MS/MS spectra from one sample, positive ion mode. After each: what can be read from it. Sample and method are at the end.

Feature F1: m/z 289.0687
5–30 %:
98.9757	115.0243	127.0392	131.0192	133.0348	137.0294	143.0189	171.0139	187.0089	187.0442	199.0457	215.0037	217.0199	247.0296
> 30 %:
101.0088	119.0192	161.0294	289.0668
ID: Low-mass fragments fit 127.0392 C6H7O3+. Collision energy 27.5.

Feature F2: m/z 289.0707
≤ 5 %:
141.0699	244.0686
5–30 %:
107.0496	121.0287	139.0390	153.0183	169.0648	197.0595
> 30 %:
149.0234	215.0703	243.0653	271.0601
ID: Likely Dihydrokaempferol, O=C1c2c(O)cc(O)cc2OC(c2ccc(O)cc2)C1O (C15H12O6, [M+H]+). Likely class: Flavonoids. (p = 0.73). Collision energy 27.5.
Candidates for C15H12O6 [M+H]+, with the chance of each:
  Dihydrokaempferol, O=C1c2c(O)cc(O)cc2OC(c2ccc(O)cc2)C1O: 0.73
  not listed: 0.27
Peak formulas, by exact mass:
  107.0496 = C7H7O+
  121.0287 = C7H5O2+
  139.0390 = C7H7O3+
  141.0699 = C11H9+
  149.0234 = C8H5O3+
  153.0183 = C7H5O4+
  169.0648 = C12H9O+
  197.0595 = C13H9O2+
  215.0703 = C13H11O3+
  243.0653 = C14H11O4+
  271.0601 = C15H11O5+

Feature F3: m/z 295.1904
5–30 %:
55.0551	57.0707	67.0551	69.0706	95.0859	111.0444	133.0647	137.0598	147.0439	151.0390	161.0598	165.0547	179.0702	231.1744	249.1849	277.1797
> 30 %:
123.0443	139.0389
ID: [M+H]+ of C17H26O4; a weak lead is Embelin, CCCCCCCCCCCC1=C(O)C(=O)C=C(O)C1=O or something close to it. (p = 0.61). Collision energy 27.5.
Candidates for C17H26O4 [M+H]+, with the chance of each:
  Embelin, CCCCCCCCCCCC1=C(O)C(=O)C=C(O)C1=O: 0.61
  Myrsinone, CCCCCCCCCCCC1=CC(=O)C(O)=C(O)C1=O: 0.06
  1-(2,3,4-trihydroxyphenyl)undecan-1-one, CCCCCCCCCCC(=O)c1ccc(O)c(O)c1O: 0.04
  not listed: 0.29
Peak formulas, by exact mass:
  55.0551 = C4H7+
  57.0707 = C4H9+
  67.0551 = C5H7+
  69.0706 = C5H9+
  95.0859 = C7H11+
  111.0444 = C6H7O2+
  123.0443 = C7H7O2+
  133.0647 = C9H9O+
  137.0598 = C8H9O2+
  139.0389 = C7H7O3+
  147.0439 = C9H7O2+
  151.0390 = C8H7O3+
  161.0598 = C10H9O2+
  165.0547 = C9H9O3+
  179.0702 = C10H11O3+
  231.1744 = C16H23O+
  249.1849 = C16H25O2+
  277.1797 = C17H25O3+

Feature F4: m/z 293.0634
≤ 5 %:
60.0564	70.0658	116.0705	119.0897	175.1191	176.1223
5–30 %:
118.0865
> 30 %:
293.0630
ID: Low-mass fragments fit 118.0865 C5H12NO2+, 116.0705 C5H10NO2+. Collision energy 27.5.

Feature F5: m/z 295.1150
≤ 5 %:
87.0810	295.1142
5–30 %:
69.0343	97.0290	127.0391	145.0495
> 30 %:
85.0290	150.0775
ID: Low-mass fragments fit 150.0775 C6H8N5+, 145.0495 C6H9O4+, 127.0391 C6H7O3+, 97.0290 C5H5O2+. Collision energy 27.5.

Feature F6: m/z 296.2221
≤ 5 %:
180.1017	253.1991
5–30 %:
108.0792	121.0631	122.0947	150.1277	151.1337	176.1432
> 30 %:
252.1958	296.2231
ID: Tentative formulas, best first: C17H30NO3+ (49% of fragment height). If right, neutral C17H29NO3, [M+H]+. Under C17H30NO3+: main product ions: 252.1958 C15H26NO2+, 180.1017 C10H14NO2+, 176.1432 C12H18N+, 150.1277 C10H16N+. Collision energy 27.5.

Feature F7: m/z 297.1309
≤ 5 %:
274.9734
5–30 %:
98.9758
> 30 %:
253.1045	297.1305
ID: Best ion formula, uncertain: C13H22NaO6+. (p = 0.73). Collision energy 27.5.
Peak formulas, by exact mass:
  253.1045 = C11H18NaO5+
  297.1305 = precursor

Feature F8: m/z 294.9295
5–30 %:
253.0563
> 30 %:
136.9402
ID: Likely inorganic or metal-containing ion. (p = 0.65). Collision energy 27.5.

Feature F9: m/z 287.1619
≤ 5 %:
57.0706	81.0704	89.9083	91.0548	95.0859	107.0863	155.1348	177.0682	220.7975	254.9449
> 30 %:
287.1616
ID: Best ion formula, uncertain: C16H24NaO3+. (p = 0.52). Collision energy 27.5.
Candidates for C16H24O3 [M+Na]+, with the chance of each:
  nonyl 3-hydroxybenzoate, CCCCCCCCCOC(=O)c1cccc(O)c1: 0.14
  Nonyl 4-hydroxybenzoate, CCCCCCCCCOC(=O)c1ccc(O)cc1: 0.04
  not listed: 0.82
Peak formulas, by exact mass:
  57.0706 = C4H9+
  81.0704 = C6H9+
  91.0548 = C7H7+
  95.0859 = C7H11+
  107.0863 = C8H11+
  287.1616 = precursor

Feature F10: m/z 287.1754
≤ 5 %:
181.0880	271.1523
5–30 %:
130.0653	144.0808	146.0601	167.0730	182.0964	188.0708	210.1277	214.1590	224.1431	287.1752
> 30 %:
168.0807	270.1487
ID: Likely CCCCCC1NC(C(=O)O)Cc2c1[nH]c1ccccc21 (C17H22N2O2, [M+H]+). Likely class: Harmala alkaloids. (p = 0.71). Collision energy 27.5.
Candidates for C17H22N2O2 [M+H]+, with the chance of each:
  CCCCCC1NC(C(=O)O)Cc2c1[nH]c1ccccc21: 0.71
  not listed: 0.29
Peak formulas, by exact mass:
  130.0653 = C9H8N+ indolylmethyl (quinolinium)
  144.0808 = C10H10N+
  146.0601 = C9H8NO+
  168.0807 = C12H10N+
  182.0964 = C13H12N+
  188.0708 = C11H10NO2+
  210.1277 = C15H16N+
  214.1590 = C15H20N+
  224.1431 = C16H18N+
  270.1487 = C17H20NO2+
  287.1752 = precursor

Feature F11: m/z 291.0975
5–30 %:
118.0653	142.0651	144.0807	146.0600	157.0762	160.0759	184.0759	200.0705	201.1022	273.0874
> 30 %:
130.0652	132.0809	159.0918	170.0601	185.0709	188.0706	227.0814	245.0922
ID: Tentatively Malonyltryptophan, O=C(O)CC(=O)NC(Cc1c[nH]c2ccccc12)C(=O)O (C14H14N2O5, [M+H]+). Likely class: Carboxylic acids and derivatives. (p = 0.68). Collision energy 27.5.
Candidates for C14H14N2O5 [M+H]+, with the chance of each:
  Malonyltryptophan, O=C(O)CC(=O)NC(Cc1c[nH]c2ccccc12)C(=O)O: 0.68
  not listed: 0.32
Peak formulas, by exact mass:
  118.0653 = C8H8N+
  130.0652 = C9H8N+
  132.0809 = C9H10N+
  142.0651 = C10H8N+
  144.0807 = C10H10N+
  146.0600 = C9H8NO+
  157.0762 = C10H9N2+
  159.0918 = C10H11N2+
  160.0759 = C10H10NO+
  170.0601 = C11H8NO+
  184.0759 = C12H10NO+
  185.0709 = C11H9N2O+
  188.0706 = C11H10NO2+
  200.0705 = C12H10NO2+
  201.1022 = C12H13N2O+
  227.0814 = C13H11N2O2+
  245.0922 = C13H13N2O3+
  273.0874 = C14H13N2O4+

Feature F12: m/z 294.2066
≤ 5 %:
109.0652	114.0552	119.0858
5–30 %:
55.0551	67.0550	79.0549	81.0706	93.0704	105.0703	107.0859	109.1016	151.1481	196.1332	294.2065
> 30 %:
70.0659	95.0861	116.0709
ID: Likely formula C17H27NO3 ([M+H]+, ion C17H28NO3+). (p = 0.72). Collision energy 27.5.
Peak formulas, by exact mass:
  55.0551 = C4H7+
  67.0550 = C5H7+
  70.0659 = C4H8N+
  79.0549 = C6H7+
  81.0706 = C6H9+
  93.0704 = C7H9+
  95.0861 = C7H11+
  105.0703 = C8H9+
  107.0859 = C8H11+
  109.0652 = C7H9O+
  109.1016 = C8H13+
  114.0552 = C5H8NO2+
  116.0709 = C5H10NO2+
  119.0858 = C9H11+
  151.1481 = C11H19+
  196.1332 = C11H18NO2+
  294.2065 = precursor

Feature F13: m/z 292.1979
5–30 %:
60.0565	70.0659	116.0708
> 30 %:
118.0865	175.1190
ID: Low-mass fragments fit 118.0865 C5H12NO2+, 116.0708 C5H10NO2+. Collision energy 27.5.

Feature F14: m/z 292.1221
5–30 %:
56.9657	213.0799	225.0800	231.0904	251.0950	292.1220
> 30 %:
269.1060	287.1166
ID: Likely metal adduct ion. (p = 0.78). Collision energy 27.5.

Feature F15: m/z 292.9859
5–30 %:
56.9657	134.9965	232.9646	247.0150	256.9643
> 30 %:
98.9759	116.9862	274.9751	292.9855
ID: Likely inorganic or metal-containing ion. (p = 0.80). Collision energy 27.5.

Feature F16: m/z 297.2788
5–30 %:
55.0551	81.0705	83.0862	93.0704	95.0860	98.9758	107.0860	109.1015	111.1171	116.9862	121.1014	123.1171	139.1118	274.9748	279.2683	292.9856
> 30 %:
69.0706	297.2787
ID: Likely formula C19H36O2 ([M+H]+, ion C19H37O2+). (p = 0.72). Collision energy 27.5.
Peak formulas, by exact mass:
  55.0551 = C4H7+
  69.0706 = C5H9+
  81.0705 = C6H9+
  83.0862 = C6H11+
  93.0704 = C7H9+
  95.0860 = C7H11+
  107.0860 = C8H11+
  109.1015 = C8H13+
  111.1171 = C8H15+
  121.1014 = C9H13+
  123.1171 = C9H15+
  139.1118 = C9H15O+
  279.2683 = C19H35O+
  297.2787 = precursor

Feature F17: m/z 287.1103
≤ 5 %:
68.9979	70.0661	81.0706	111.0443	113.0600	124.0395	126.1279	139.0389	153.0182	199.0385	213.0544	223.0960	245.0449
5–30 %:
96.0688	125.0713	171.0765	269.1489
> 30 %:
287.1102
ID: Low-mass fragments fit 171.0765 C7H11N2O3+, 125.0713 C6H9N2O+, 124.0395 C6H6NO2+, 113.0600 C6H9O2+, 111.0443 C6H7O2+. Collision energy 27.5.

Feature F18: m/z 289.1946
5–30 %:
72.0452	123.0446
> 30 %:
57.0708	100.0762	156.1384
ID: Low-mass fragments fit 156.1384 C9H18NO+, 100.0762 C5H10NO+. Collision energy 27.5.

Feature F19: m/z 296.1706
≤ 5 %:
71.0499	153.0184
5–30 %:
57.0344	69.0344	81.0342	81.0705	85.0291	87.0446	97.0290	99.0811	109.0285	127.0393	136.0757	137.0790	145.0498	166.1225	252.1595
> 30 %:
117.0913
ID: Best ion formula, uncertain: C12H26NO7+. (p = 0.65). Collision energy 27.5.
Peak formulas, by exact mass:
  57.0344 = C3H5O+
  69.0344 = C4H5O+
  71.0499 = C4H7O+
  81.0342 = C5H5O+
  81.0705 = C6H9+
  85.0291 = C4H5O2+
  87.0446 = C4H7O2+
  97.0290 = C5H5O2+
  99.0811 = C6H11O+
  109.0285 = C6H5O2+
  117.0913 = C6H13O2+
  127.0393 = C6H7O3+
  136.0757 = C8H10NO+
  145.0498 = C6H9O4+
  153.0184 = C7H5O4+
  166.1225 = C10H16NO+

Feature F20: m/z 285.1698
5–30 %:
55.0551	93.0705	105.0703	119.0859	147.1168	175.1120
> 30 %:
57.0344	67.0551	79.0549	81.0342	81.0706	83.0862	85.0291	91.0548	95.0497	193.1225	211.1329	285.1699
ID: Likely formula C15H24O5 ([M+H]+, ion C15H25O5+). Likely class: Fatty Acyls. (p = 0.73). Collision energy 27.5.
Candidates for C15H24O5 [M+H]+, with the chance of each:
  O=C(CCCCCCCc1ccco1)OCC(O)CO (in silico): 0.11
  CCC=CCC1C(=O)CCC1CC(=O)OCC(O)CO: 0.10
  not listed: 0.79
Peak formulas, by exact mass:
  55.0551 = C4H7+
  57.0344 = C3H5O+
  67.0551 = C5H7+
  79.0549 = C6H7+
  81.0342 = C5H5O+
  81.0706 = C6H9+
  83.0862 = C6H11+
  85.0291 = C4H5O2+
  91.0548 = C7H7+
  93.0705 = C7H9+
  95.0497 = C6H7O+
  105.0703 = C8H9+
  119.0859 = C9H11+
  147.1168 = C11H15+
  175.1120 = C12H15O+
  193.1225 = C12H17O2+
  211.1329 = C12H19O3+
  285.1699 = precursor

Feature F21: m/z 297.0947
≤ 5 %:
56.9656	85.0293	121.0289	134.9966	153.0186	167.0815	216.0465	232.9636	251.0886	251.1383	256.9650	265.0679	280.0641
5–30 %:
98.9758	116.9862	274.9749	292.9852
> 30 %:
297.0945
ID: Losses from the precursor: CH4O to 265.0679, CH2O2 to 251.0886. Low-mass fragments fit 167.0815 C8H11N2O2+. Collision energy 27.5.

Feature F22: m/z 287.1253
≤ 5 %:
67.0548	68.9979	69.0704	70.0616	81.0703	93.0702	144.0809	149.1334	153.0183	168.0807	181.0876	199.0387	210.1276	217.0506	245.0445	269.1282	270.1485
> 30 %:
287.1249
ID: Best ion formula, uncertain: C15H20NaO4+. Collision energy 27.5.

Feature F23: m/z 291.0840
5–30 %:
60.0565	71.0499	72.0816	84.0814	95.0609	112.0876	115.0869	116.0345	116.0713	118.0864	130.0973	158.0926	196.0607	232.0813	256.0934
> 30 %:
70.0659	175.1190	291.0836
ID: Low-mass fragments fit 158.0926 C6H12N3O2+, 130.0973 C5H12N3O+, 118.0864 C5H12NO2+, 116.0345 C4H6NO3+, 115.0869 C5H11N2O+, 95.0609 C5H7N2+, 84.0814 C5H10N+. Collision energy 27.5.

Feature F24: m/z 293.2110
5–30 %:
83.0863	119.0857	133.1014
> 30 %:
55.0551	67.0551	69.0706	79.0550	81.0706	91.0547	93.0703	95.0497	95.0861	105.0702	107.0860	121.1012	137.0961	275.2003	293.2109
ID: Likely formula C18H28O3 ([M+H]+, ion C18H29O3+). (p = 0.77). Collision energy 27.5.
Candidates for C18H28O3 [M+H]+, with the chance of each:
  FA 18:4+1O, CCC=CCC1C(=O)C=CC1CCCCCCCC(=O)O: 0.13
  not listed: 0.87
Peak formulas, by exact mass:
  55.0551 = C4H7+
  67.0551 = C5H7+
  69.0706 = C5H9+
  79.0550 = C6H7+
  81.0706 = C6H9+
  83.0863 = C6H11+
  91.0547 = C7H7+
  93.0703 = C7H9+
  95.0497 = C6H7O+
  95.0861 = C7H11+
  105.0702 = C8H9+
  107.0860 = C8H11+
  119.0857 = C9H11+
  121.1012 = C9H13+
  133.1014 = C10H13+
  137.0961 = C9H13O+
  275.2003 = C18H27O2+
  293.2109 = precursor

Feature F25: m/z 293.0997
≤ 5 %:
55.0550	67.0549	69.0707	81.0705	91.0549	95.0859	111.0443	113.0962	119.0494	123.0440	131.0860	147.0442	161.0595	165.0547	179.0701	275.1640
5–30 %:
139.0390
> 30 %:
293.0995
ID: Best ion formula, uncertain: C13H18NaO6+. (p = 0.80). Collision energy 27.5.
Peak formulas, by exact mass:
  55.0550 = C4H7+
  67.0549 = C5H7+
  69.0707 = C5H9+
  81.0705 = C6H9+
  91.0549 = C7H7+
  95.0859 = C7H11+
  111.0443 = C6H7O2+
  113.0962 = C7H13O+
  119.0494 = C8H7O+
  123.0440 = C7H7O2+
  131.0860 = C10H11+
  139.0390 = C7H7O3+
  147.0442 = C9H7O2+
  161.0595 = C10H9O2+
  165.0547 = C9H9O3+
  179.0701 = C10H11O3+
  293.0995 = precursor

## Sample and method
Study organism: Ardisia japonica
MS platform: Q Exactive
Project: Reference metabolome of Ardisia japonica, several tissues, redundant spectra removed
